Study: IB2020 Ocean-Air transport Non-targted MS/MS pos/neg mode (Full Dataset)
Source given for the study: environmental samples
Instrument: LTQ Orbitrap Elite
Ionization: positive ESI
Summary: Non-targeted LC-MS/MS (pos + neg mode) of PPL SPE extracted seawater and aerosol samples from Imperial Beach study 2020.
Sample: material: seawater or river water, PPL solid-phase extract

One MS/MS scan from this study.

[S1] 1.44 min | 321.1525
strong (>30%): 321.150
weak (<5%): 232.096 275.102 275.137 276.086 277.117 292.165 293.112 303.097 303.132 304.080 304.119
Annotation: Best ion formula, uncertain: C12H26NaO8+. This ion alone may not settle the call.
